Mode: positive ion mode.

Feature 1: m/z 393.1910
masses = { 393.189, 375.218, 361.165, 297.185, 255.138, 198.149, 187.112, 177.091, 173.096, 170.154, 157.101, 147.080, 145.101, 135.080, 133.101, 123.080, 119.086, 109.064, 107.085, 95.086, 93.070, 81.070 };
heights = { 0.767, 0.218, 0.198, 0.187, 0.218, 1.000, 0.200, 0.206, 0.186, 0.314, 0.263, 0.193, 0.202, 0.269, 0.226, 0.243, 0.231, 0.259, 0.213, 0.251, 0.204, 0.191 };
ann = ["C21H29O7+ precursor", "", "C20H25O6+ loss of CH4O", "C20H25O2+ loss of CH4O5", "C17H19O2+ loss of C4H10O5", "", "C13H15O+", "C11H13O2+", "C12H13O+", "", "C12H13+", "C10H11O+", "", "C9H11O+", "", "C8H11O+", "C9H11+", "C7H9O+", "C8H11+", "C7H11+", "C7H9+", "C6H9+"]
Interpretation: Likely formula C21H28O7 ([M+H]+, ion C21H29O7+). This scan alone may not settle the call. Observed at 520 s.

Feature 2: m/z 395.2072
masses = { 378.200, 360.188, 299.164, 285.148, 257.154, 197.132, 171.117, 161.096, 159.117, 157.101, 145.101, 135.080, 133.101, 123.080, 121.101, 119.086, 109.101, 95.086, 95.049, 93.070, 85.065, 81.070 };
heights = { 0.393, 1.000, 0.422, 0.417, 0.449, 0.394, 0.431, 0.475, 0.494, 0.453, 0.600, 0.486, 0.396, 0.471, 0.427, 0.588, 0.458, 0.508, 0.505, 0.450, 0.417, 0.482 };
ann = ["", "", "C19H23O3+ loss of C2H8O4", "C18H21O3+ loss of C3H10O4", "C17H21O2+ loss of C4H10O5", "C15H17+ loss of C6H14O7", "C13H15+", "C11H13O+", "C12H15+", "C12H13+", "", "C9H11O+", "", "C8H11O+", "C9H13+", "C9H11+", "C8H13+", "C7H11+", "C6H7O+", "C7H9+", "C5H9O+", "C6H9+"]
Interpretation: The ion is C21H31O7+. This ion alone may not settle the call. Observed at 519 s.

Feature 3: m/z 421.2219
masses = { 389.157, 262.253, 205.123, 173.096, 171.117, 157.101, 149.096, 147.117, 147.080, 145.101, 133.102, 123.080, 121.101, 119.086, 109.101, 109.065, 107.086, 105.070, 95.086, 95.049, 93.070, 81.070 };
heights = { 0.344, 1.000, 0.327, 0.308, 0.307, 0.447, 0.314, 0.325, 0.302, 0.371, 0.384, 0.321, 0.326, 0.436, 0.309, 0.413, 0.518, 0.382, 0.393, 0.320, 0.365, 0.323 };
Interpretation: Low-mass fragments fit 171.117 C13H15+, 157.101 C12H13+, 149.096 C10H13O+, 147.117 C11H15+, 123.080 C8H11O+, 121.101 C9H13+, 119.086 C9H11+, 109.101 C8H13+, 109.065 C7H9O+, 107.086 C8H11+, 105.070 C8H9+, 95.086 C7H11+, 95.049 C6H7O+, 93.070 C7H9+, 81.070 C6H9+. Formula: undetermined. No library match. Observed at 518 s.

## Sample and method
Source given for the study: environmental samples
Mass spectrometer: Q Exactive
Study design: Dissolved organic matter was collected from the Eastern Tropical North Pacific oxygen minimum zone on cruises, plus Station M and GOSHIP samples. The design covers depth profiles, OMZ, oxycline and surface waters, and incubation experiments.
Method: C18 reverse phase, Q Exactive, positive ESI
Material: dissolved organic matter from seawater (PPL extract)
Extract: solid phase extraction (PPL), methanol
Dataset: Lab ETNP 2017 and 2018
